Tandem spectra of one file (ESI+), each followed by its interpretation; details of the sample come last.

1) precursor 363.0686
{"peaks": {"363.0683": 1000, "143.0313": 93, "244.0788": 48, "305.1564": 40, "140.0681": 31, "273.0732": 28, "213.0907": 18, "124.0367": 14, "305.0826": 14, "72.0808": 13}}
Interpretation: Tentative composition C12H20KO10+. This ion alone may not settle the call. RT 17 s.

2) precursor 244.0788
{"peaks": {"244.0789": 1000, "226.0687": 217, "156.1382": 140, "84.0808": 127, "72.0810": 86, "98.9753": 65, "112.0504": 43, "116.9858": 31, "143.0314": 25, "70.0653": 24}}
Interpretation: Tentative composition C8H15NNaO6+. Estimated probability 0.86. RT 19 s.
Assigned peaks: 70.0653 C4H8N+ loss of C4H7NaO6; 72.0810 C4H10N+ loss of C4H5NaO6; 84.0808 C5H10N+ loss of C3H5NaO6; 143.0314 C4H8NaO4+ loss of C4H7NO2; 226.0687 C8H13NNaO5+ loss of H2O; 244.0789 C8H15NNaO6+ (precursor)

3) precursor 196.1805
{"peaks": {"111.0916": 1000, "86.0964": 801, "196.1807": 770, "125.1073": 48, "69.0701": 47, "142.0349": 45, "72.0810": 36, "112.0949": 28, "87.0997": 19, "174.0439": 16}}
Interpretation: Tentative composition C11H22N3+. Estimated probability 0.51. RT 17 s.
Assigned peaks: 69.0701 C5H9+ loss of C6H13N3; 86.0964 C5H12N+ loss of C6H10N2; 111.0916 C6H11N2+ loss of C5H11N; 125.1073 C7H13N2+ loss of C4H9N; 196.1807 C11H22N3+ (precursor)
Chance of each structure for C11H21N3 [M+H]+: 0.23 di(piperidin-1-yl)methanimine, N=C(N1CCCCC1)N1CCCCC1; 0.77 something else

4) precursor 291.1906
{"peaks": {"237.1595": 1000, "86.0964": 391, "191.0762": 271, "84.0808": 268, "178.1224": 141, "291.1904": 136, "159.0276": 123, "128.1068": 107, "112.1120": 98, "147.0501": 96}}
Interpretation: Likely formula C13H26N2O5 ([M+H]+, ion C13H27N2O5+). A better scan would help confirm this. Estimated probability 0.89. RT 22 s.
Assigned peaks: 84.0808 C5H10N+; 86.0964 C5H12N+; 112.1120 C7H14N+ loss of C6H13NO5; 128.1068 C7H14NO+ loss of C6H13NO4; 178.1224 C11H16NO+ loss of C2H11NO4; 237.1595 C13H21N2O2+ loss of 3 H2O; 291.1904 C13H27N2O5+ (precursor)

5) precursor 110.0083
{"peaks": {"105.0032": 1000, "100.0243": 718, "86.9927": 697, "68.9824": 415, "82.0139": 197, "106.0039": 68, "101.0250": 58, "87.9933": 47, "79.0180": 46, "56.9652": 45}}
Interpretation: Probably not a sample metabolite as such: magnesium adduct ion, MgC3H4NO2+. Estimated probability 0.96. RT 15 s.

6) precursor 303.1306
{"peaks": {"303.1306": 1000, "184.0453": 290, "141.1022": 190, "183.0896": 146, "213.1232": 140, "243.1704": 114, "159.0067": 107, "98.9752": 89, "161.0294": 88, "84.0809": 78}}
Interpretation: Fragments with one fitting formula: 141.1022 C7H13N2O+, 84.0809 C5H10N+. Often a marker: 84.0809 (lysine or pipecolate immonium); isomers are possible. Formula: undetermined. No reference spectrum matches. RT 18 s.

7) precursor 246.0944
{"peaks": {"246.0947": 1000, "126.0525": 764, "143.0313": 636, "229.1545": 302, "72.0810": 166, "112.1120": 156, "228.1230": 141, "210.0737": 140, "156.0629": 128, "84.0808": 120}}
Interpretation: The ion is C8H17NNaO6+. A better scan would help confirm this. Estimated probability 0.91. RT 18 s.
Assigned peaks: 72.0810 C4H10N+ loss of C4H7NaO6; 84.0808 C5H10N+ loss of C3H7NaO6; 126.0525 C4H9NNaO2+ loss of C4H8O4; 143.0313 C4H8NaO4+ loss of C4H9NO2; 156.0629 C5H11NNaO3+ loss of C3H6O3; 246.0947 C8H17NNaO6+ (precursor)

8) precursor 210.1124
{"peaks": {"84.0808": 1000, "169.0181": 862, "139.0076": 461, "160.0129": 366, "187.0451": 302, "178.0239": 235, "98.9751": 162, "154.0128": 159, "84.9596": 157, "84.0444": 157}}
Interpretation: The ion is C11H16NO3+. Much of the strong signal is not assigned to this ion. RT 15 s.

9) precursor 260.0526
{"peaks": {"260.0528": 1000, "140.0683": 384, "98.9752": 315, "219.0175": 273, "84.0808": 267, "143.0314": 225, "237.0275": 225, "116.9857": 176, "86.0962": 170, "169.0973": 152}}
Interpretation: Tentative composition C11H11NNaO5+. This ion alone may not settle the call. RT 18 s.

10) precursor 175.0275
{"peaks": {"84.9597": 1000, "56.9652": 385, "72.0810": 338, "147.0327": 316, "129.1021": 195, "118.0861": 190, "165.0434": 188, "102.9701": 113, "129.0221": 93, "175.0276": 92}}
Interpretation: Probably not a sample metabolite as such: calcium adduct ion, CaC5H11O4+. Estimated probability 0.51. RT 23 s.

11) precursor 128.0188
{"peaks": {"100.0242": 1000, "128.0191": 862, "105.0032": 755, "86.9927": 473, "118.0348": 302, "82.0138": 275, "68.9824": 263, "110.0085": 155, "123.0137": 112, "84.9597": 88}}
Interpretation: Probably not a sample metabolite as such: magnesium adduct ion, MgC3H6NO3+. Estimated probability 0.73. RT 15 s.

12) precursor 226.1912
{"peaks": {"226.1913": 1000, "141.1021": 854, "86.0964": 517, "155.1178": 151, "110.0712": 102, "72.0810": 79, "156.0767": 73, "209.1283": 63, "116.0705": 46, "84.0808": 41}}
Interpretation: Tentative composition C12H24N3O+. Estimated probability 0.66. RT 22 s.
Assigned peaks: 72.0810 C4H10N+ loss of C8H14N2O; 84.0808 C5H10N+ loss of C7H14N2O; 86.0964 C5H12N+ loss of C7H12N2O; 110.0712 C5H8N3+ loss of C7H16O; 141.1021 C7H13N2O+ loss of C5H11N; 155.1178 C8H15N2O+ loss of C4H9N; 226.1913 C12H24N3O+ (precursor)

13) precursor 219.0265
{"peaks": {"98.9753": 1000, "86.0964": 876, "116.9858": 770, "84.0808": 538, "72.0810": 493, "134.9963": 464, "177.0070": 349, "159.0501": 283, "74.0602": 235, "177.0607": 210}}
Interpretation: Fragments with one fitting formula: 74.0602 C3H8NO+. Formula: undetermined. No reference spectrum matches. RT 18 s.

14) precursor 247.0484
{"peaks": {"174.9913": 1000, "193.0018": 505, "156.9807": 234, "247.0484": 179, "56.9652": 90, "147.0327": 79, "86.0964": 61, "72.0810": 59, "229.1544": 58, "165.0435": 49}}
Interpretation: Likely metal adduct ion. Estimated probability 0.75. RT 23 s.

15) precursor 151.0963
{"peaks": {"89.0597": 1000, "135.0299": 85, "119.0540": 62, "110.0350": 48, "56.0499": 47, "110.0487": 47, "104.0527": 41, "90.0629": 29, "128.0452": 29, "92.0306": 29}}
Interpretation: Likely formula C6H14O4 ([M+H]+, ion C6H15O4+). A better scan would help confirm this. Estimated probability 0.88. RT 24 s.
Assigned peaks: 89.0597 C4H9O2+ loss of C2H6O2
Chance of each structure for C6H14O4 [M+H]+: 0.28 Triethylene glycol, OCCOCCOCCO; 0.72 something else

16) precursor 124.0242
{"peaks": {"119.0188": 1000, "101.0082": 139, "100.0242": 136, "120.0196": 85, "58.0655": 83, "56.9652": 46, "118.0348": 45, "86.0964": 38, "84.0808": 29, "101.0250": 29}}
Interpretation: Probably not a sample metabolite as such: magnesium adduct ion, MgC4H6NO2+. Estimated probability 0.91. RT 19 s.

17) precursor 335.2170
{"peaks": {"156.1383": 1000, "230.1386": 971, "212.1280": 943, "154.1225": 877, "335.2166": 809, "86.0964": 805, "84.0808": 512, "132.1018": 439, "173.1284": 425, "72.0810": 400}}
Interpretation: Tentative composition C15H31N2O6+. Estimated probability 0.63. RT 21 s.
Assigned peaks: 72.0810 C4H10N+; 84.0808 C5H10N+; 86.0964 C5H12N+; 132.1018 C6H14NO2+; 154.1225 C9H16NO+ loss of C6H15NO5; 156.1383 C9H18NO+ loss of C6H13NO5; 173.1284 C8H17N2O2+ loss of C7H14O4; 230.1386 C11H20NO4+ loss of C4H11NO2; 335.2166 C15H31N2O6+ (precursor)

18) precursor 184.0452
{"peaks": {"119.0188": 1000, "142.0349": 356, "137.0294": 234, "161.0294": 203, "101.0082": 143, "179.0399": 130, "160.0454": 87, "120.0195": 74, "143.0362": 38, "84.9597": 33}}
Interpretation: Probably not a sample metabolite as such: magnesium adduct ion, MgC6H10NO4+. Estimated probability 0.63. RT 19 s.

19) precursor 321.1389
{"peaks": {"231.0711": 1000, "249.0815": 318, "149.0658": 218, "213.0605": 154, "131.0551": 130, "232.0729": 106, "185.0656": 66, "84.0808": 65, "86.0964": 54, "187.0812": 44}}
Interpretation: Fragments with one fitting formula: 86.0964 C5H12N+, 84.0808 C5H10N+. Formula: undetermined. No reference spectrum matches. RT 23 s.

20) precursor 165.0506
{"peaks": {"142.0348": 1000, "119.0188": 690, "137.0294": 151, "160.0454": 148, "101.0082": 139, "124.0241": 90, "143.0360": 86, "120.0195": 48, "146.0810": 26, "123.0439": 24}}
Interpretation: Probably not a sample metabolite as such: magnesium adduct ion, MgC6H9N2O2+. Estimated probability 0.94. RT 19 s.

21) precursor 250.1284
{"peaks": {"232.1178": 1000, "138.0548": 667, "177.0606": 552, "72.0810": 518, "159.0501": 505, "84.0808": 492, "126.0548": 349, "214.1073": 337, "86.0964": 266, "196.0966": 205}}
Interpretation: Tentative composition C10H20NO6+. Estimated probability 0.82. RT 22 s.
Assigned peaks: 72.0810 C4H10N+ loss of C6H10O6; 84.0808 C5H10N+ loss of C5H10O6; 86.0964 C5H12N+ loss of C5H8O6; 126.0548 C6H8NO2+ loss of C4H12O4; 138.0548 C7H8NO2+ loss of C3H12O4; 196.0966 C10H14NO3+ loss of 3 H2O; 214.1073 C10H16NO4+ loss of 2 H2O; 232.1178 C10H18NO5+ loss of H2O
Chance of each structure for C10H19NO6 [M+H]+: 0.19 CCCC(=O)NC1C(O)OC(CO)C(O)C1O; 0.05 CCOC1OC(CO)C(O)C(O)C1NC(C)=O; 0.05 CC(C)C(=O)NC1C(O)OC(CO)C(O)C1O (in silico); 0.04 CC(=O)CCNC1C(O)OC(CO)C(O)C1O; 0.67 something else

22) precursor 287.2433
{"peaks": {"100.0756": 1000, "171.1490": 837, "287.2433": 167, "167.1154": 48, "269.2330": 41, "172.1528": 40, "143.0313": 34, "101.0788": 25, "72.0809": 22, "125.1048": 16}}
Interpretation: Likely N1,N12-Diacetylspermine, CC(=O)NCCCNCCCCNCCCNC(C)=O (C14H30N4O2, [M+H]+). Estimated probability 0.73. RT 20 s.
Assigned peaks: 100.0756 C5H10NO+ (piece *CCCNC(C)=O); 171.1490 C9H19N2O+ (piece *CCCCNCCCNC(C)=O); 269.2330 C14H29N4O+ loss of H2O; 287.2433 C14H31N4O2+ (precursor)
Chance of each structure for C14H30N4O2 [M+H]+: 0.73 N1,N12-Diacetylspermine, CC(=O)NCCCNCCCCNCCCNC(C)=O; 0.27 something else

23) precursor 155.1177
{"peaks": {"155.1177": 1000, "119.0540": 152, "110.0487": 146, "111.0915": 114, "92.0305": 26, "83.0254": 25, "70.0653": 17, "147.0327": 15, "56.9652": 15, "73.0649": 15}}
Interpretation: Likely formula C8H14N2O ([M+H]+, ion C8H15N2O+). RT 23 s.

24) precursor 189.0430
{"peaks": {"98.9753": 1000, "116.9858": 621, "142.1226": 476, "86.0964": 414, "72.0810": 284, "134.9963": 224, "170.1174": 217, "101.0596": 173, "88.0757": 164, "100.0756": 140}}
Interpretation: Probably not a sample metabolite as such: calcium adduct ion, CaC6H13O4+. Estimated probability 0.53. RT 21 s.

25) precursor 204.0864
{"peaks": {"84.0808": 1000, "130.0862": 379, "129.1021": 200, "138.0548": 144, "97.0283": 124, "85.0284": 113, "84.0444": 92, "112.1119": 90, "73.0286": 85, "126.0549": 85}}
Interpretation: [M+H-H2O]+ of C8H15NO6; a weak lead is N-acetylglucosamine, CC(=O)NC1C(O)OC(CO)C(O)C1O or something close to it. Likely class: Organooxygen compounds. Estimated probability 0.58. RT 14 s.
Assigned peaks: 73.0286 C3H5O2+ loss of C5H9NO3; 84.0444 C4H6NO+ loss of C4H8O4; 84.0808 C5H10N+ loss of C3H4O5; 85.0284 C4H5O2+ loss of C4H9NO3; 97.0283 C5H5O2+ loss of C3H9NO3; 126.0549 C6H8NO2+ loss of C2H6O3; 130.0862 C6H12NO2+ loss of C2H2O3; 138.0548 C7H8NO2+ loss of CH6O3
Chance of each structure: 0.36 N-acetylglucosamine, CC(=O)NC1C(O)OC(CO)C(O)C1O as [M+H-H2O]+; 0.07 CC1=NC2C(O1)OC(CO)C(O)C2O as [M+H]+; 0.05 N-Acetyl-D-Mannosamine, CC(=O)NC(C=O)C(O)C(O)C(O)CO as [M+H-H2O]+; 0.52 something else

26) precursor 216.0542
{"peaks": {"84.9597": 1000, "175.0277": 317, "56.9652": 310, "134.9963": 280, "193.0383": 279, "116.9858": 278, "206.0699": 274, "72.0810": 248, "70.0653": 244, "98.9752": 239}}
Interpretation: Probably not a sample metabolite as such: calcium adduct ion, CaC7H14NO4+. Estimated probability 0.71. RT 19 s.

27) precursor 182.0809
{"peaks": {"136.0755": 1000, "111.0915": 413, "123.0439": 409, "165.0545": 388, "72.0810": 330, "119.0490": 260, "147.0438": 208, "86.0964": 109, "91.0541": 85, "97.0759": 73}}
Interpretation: Likely Tyrosine, NC(Cc1ccc(O)cc1)C(=O)O (C9H11NO3, [M+H]+). Estimated probability 0.90. RT 20 s.
Assigned peaks: 91.0541 C7H7+ benzyl/tropylium; 119.0490 C8H7O+ loss of CH5NO2; 123.0439 C7H7O2+ loss of C2H5NO; 136.0755 C8H10NO+ tyrosine immonium; 147.0438 C9H7O2+ loss of H2O + NH3; 165.0545 C9H9O3+ loss of NH3
Chance of each structure for C9H11NO3 [M+H]+: 0.90 Tyrosine, NC(Cc1ccc(O)cc1)C(=O)O; 0.10 something else

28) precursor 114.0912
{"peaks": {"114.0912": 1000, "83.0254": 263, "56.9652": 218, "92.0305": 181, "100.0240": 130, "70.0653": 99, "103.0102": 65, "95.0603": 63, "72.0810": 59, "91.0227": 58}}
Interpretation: Likely formula C6H11NO ([M+H]+, ion C6H12NO+). RT 20 s.

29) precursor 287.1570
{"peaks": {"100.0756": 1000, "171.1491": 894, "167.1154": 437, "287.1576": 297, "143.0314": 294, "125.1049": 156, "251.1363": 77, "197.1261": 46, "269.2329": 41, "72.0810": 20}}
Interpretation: Precursor loses C6H10O5 to 125.1049. Fragments with one fitting formula: 171.1491 C9H19N2O+, 100.0756 C5H10NO+. Formula: undetermined. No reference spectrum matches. RT 18 s.

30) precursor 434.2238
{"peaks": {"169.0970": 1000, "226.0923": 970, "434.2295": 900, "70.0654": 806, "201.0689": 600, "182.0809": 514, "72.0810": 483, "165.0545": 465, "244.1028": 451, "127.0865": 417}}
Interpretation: Fragments with one fitting formula: 169.0970 C8H13N2O2+, 127.0865 C6H11N2O+, 72.0810 C4H10N+, 70.0654 C4H8N+. Often a marker: 70.0654 (proline immonium); isomers are possible. Tentative formulas, best first: C17H32N5O8+ (score 0.21, explains 100%). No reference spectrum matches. RT 22 s.

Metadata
Source: Homo sapiens
Mass spectrometer: Q Exactive
Study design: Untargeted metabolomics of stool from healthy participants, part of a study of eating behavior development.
Material: stool
Method: C18 RP-UHPLC, Q Exactive, positive mode
Extract: ethanol-water (9:1)
Clinical group: healthy
Study: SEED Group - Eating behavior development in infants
Tags: Metabolomics
Accession: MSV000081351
